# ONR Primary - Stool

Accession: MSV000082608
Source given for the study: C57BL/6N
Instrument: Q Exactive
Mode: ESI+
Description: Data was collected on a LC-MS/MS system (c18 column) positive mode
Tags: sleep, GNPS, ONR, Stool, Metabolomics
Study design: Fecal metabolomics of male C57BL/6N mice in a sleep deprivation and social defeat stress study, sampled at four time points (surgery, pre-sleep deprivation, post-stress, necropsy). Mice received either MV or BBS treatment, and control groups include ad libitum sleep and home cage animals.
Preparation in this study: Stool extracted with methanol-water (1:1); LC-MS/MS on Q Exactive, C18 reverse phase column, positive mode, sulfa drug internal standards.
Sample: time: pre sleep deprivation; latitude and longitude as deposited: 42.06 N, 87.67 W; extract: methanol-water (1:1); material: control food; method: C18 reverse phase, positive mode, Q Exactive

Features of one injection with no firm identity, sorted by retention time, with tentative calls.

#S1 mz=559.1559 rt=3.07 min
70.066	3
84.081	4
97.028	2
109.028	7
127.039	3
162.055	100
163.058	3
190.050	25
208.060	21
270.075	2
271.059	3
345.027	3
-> Small ions: 109.028 C6H5O2+. Tentative formulas, best first: C26H27N2O12+ (score 0.13, explains 93%).

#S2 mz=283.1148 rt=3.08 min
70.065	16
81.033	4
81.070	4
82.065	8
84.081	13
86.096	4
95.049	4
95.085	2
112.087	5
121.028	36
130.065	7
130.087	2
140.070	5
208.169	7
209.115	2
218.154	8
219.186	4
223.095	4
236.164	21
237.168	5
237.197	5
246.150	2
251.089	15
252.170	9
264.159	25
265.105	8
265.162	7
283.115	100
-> Mass differences fit H2O to 265.105, CH4O to 251.089, C2H4O2 to 223.095. Small ions: 140.070 C7H10NO2+, 130.065 C9H8N+, 112.087 C5H10N3+, 95.085 C7H11+, 95.049 C6H7O+, 86.096 C5H12N+, 84.081 C5H10N+, 82.065 C5H8N+, 81.070 C6H9+, 81.033 C5H5O+, 70.065 C4H8N+.

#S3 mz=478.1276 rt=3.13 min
76.022	7	C2H6NS+
84.044	8	C4H6NO+
99.081	3
129.066	3
130.050	5	C5H8NO3+
135.080	2
153.066	3
153.091	3
162.022	6	C5H8NO3S+
179.048	5
181.061	3
197.083	6
200.070	7
201.036	3
203.073	3
228.048	52	C13H10NOS+
228.105	5	C11H18NO2S+
229.032	32	C13H9O2S+
230.036	3
230.063	22	C13H12NOS+
246.058	19	C13H12NO2S+
285.066	4
313.121	3
331.074	100	C16H15N2O4S+
331.131	9
332.079	9
403.095	8	C19H19N2O6S+ loss of C2H5NO2
-> Tentatively CC1=C(SCC(NC(=O)CCC(N)C(=O)O)C(=O)NCC(=O)O)C(=O)c2ccccc2C1=O or a related isomer (C21H23N3O8S, [M+H]+). Class: Carboxylic acids and derivatives. Estimated probability 0.52.
Structure candidates for C21H23N3O8S [M+H]+, most likely first: CC1=C(SCC(NC(=O)CCC(N)C(=O)O)C(=O)NCC(=O)O)C(=O)c2ccccc2C1=O: 0.41 | CC1=C(SCC(NC(=O)C(N)CCC(=O)O)C(=O)NCC(=O)O)C(=O)c2ccccc2C1=O: 0.14 | NC(CCC(=O)NC(CSCC1=CC(=O)c2ccccc2C1=O)C(=O)NCC(=O)O)C(=O)O (in silico): 0.03 | none of these: 0.42

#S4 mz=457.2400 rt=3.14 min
55.901	1
69.070	2	C5H9+
70.065	10	C4H8N+
72.081	6	C4H10N+
81.034	1	C5H5O+
84.045	2	C4H6NO+
84.081	10	C5H10N+
85.028	1	C4H5O2+
86.097	12	C5H12N+
95.049	2	C6H7O+
98.060	2	C5H8NO+
110.071	2	C5H8N3+
116.071	2	C5H10NO2+
120.081	5	C8H10N+
177.054	3	C10H9O3+
199.838	1
200.208	1
203.053	2
251.248	1	C16H31N2+
255.065	2
277.177	8	C13H21N6O+
351.086	5
392.245	2
393.246	2
439.233	2
457.241	100	C19H33N6O7+ (precursor)
-> Tentative composition C19H33N6O7+. The call may need more than this one scan. Estimated probability 0.53.

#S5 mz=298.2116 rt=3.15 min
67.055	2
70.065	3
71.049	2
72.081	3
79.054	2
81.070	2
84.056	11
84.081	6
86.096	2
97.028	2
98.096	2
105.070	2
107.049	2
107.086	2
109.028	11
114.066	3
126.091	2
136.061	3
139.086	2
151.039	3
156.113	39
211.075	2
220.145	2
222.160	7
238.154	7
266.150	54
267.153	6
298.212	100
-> Small ions: 156.113 C7H14N3O+, 114.066 C4H8N3O+, 109.028 C6H5O2+, 84.081 C5H10N+, 84.056 C3H6N3+, 72.081 C4H10N+, 70.065 C4H8N+.

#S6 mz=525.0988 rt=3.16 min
70.065	3
84.081	2
128.107	3
147.044	5	C9H7O2+
177.055	4	C10H9O3+
204.102	3
255.065	5	C15H11O4+
277.047	100	C15H10NaO4+
278.051	7
439.100	11	C21H20NaO9+ loss of C3H2O3
481.110	61	C23H22NaO10+ loss of CO2
482.112	6
525.101	25	C24H22NaO12+ (precursor)
-> Likely Malonyldaidzin, O=C(O)CC(=O)OCC1OC(Oc2ccc3c(=O)c(-c4ccc(O)cc4)coc3c2)C(O)C(O)C1O or a close isomer (C24H22O12, [M+Na]+). Estimated probability 0.81.
Structure candidates for C24H22O12 [M+Na]+, most likely first: Malonyldaidzin, O=C(O)CC(=O)OCC1OC(Oc2ccc3c(=O)c(-c4ccc(O)cc4)coc3c2)C(O)C(O)C1O: 0.43 | O=C(O)CC(=O)OCC1OC(Oc2cc(O)c3c(=O)c(-c4ccccc4)coc3c2)C(O)C(O)C1O: 0.07 | none of these: 0.50

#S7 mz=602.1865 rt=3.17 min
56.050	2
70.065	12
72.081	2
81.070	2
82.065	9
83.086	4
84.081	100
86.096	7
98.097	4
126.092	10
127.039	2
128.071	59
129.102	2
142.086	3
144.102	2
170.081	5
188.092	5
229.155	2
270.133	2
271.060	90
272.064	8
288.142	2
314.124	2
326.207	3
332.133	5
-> Tentative formulas, best first: C29H32NO13+ (score 0.77, explains 93%). Assuming C29H32NO13+: main product ions: 332.133 C14H22NO8+, 271.060 C15H11O5+, 188.092 C8H14NO4+, 170.081 C8H12NO3+, 83.086 C6H11+.

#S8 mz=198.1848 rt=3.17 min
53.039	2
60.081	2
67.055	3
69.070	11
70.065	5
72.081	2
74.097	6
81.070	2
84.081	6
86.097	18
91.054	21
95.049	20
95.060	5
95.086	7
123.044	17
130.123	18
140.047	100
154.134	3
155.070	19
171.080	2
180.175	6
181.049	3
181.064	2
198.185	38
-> Tentative composition C12H24NO+. Some main peaks are unassigned, so the spectrum may be mixed.

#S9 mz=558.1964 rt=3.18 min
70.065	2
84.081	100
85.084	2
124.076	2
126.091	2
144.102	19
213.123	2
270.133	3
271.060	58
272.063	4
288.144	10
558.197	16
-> Tentative formulas, best first: C28H32NO11+ (score 0.79, explains 88%). Assuming C28H32NO11+: assigned ions: 288.144 C13H22NO6+, 271.060 C15H11O5+.

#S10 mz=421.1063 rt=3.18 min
84.044	33	C4H6NO+
88.039	6	C3H6NO2+
99.080	5	C6H11O+
107.085	5	C8H11+
122.027	25	C3H8NO2S+
130.050	11	C5H8NO3+
135.080	4	C9H11O+
153.091	4	C9H13O2+
171.101	5	C9H15O3+
200.071	14	C12H10NO2+
201.037	6	C12H9OS+
203.016	20	C11H7O2S+
203.074	12	C9H15O3S+
205.032	15	C11H9O2S+
212.070	6	C13H10NO2+
228.048	8	C13H10NOS+
229.032	86	C13H9O2S+
230.035	5
246.058	29	C13H12NO2S+
257.027	8	C14H9O3S+
258.076	5	C14H12NO4+
274.053	14	C14H12NO3S+
274.109	7
275.037	100	C14H11O4S+
276.040	6
292.063	89	C14H14NO4S+
292.115	11
293.067	6
-> C19H21N2O7S+; most likely C19H20N2O7S as [M+H]+. No structure assigned. Class: Carboxylic acids and derivatives. Estimated probability 0.87.
Structure candidates for C19H20N2O7S [M+H]+, most likely first: CC1=C(SCC(NC(=O)CCC(N)C(=O)O)C(=O)O)C(=O)c2ccccc2C1=O (in silico): 0.15 | NC(CCC(=O)SCC(N=Cc1cc(O)c2ccccc2c1O)C(=O)O)C(=O)O (in silico): 0.03 | NC(CCC(=O)NC(CSCC1=CC(=O)c2ccccc2C1=O)C(=O)O)C(=O)O (in silico): 0.03 | none of these: 0.79

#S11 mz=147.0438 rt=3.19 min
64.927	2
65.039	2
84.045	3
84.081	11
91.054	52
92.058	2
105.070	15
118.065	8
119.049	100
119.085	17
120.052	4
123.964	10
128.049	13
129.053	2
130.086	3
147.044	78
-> Mass differences fit CO to 119.049. Small ions: 91.054 C7H7+, 84.081 C5H10N+.

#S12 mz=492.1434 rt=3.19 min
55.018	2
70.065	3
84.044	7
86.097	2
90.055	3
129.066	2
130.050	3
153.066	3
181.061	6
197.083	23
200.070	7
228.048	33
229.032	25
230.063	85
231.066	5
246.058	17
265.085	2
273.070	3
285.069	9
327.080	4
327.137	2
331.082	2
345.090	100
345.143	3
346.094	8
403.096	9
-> Small ions: 84.044 C4H6NO+. Tentative formulas, best first: C22H26N3O8S+ (score 0.11, explains 100%).

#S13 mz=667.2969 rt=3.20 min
70.065	12	C4H8N+
86.097	5	C5H12N+
140.071	23	C7H10NO2+
148.075	7	C9H10NO+
162.055	20	C9H8NO2+
164.070	13	C9H10NO2+
166.086	24	C9H12NO2+
174.054	7	C10H8NO2+
176.071	7	C10H10NO2+
190.050	9	C10H8NO3+
204.066	10	C11H10NO3+
287.139	7	C16H19N2O3+
297.124	9	C17H17N2O3+
309.123	19	C18H17N2O3+
310.129	13	C15H20NO6+
311.138	22	C18H19N2O3+
312.145	6	C15H22NO6+
313.119	5	C17H17N2O4+
337.118	100	C19H17N2O4+
338.125	38	C16H20NO7+
339.134	17	C19H19N2O4+
369.144	28	C20H21N2O5+
370.150	8
371.160	11	C20H23N2O5+
452.217	22	C25H30N3O5+
458.174	5	C31H24NO3+
478.197	18	C26H28N3O6+
510.222	19	C27H32N3O7+
-> Tentative composition C34H43N4O10+. Estimated probability 0.72.

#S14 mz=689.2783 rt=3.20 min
70.065	87	C4H8N+
72.081	23	C4H10N+
84.045	25	C4H6NO+
84.081	29	C5H10N+
85.029	10	C4H5O2+
86.060	10	C4H8NO+
86.097	33	C5H12N+
103.039	12	C4H7O3+
110.071	9	C5H8N3+
120.080	10	C8H10N+
127.039	38	C6H7O3+
129.103	13	C6H13N2O+
145.050	24
146.061	10
162.054	14	C7H6N4O+•
163.060	14
177.055	37	C10H9O3+
179.055	64	C6H11O6+
269.079	12
335.135	10
345.141	27
359.099	9
360.105	25	C16H19NNaO7+
361.115	100
393.142	25
517.179	11	C23H30N2NaO10+
657.251	37	C33H38N4NaO9+ loss of CH4O
689.276	29	C34H42N4NaO10+ (precursor)
-> Tentative composition C34H42N4NaO10+. This ion alone may not settle the call. Estimated probability 0.71.

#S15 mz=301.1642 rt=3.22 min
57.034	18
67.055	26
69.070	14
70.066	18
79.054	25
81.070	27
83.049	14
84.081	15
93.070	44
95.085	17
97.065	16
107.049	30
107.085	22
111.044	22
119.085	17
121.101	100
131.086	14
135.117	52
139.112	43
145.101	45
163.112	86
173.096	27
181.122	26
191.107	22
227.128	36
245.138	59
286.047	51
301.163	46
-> Mass differences fit C6H10O5 to 139.112, C6H12O6 to 121.101. Small ions: 163.112 C11H15O+, 139.112 C9H15O+, 135.117 C10H15+, 131.086 C10H11+, 121.101 C9H13+, 119.085 C9H11+, 111.044 C6H7O2+, 107.085 C8H11+, 107.049 C7H7O+, 97.065 C6H9O+, 95.085 C7H11+, 93.070 C7H9+, 84.081 C5H10N+, 83.049 C5H7O+, 81.070 C6H9+, 79.054 C6H7+, 70.066 C4H8N+, 69.070 C5H9+, 67.055 C5H7+, 57.034 C3H5O+.
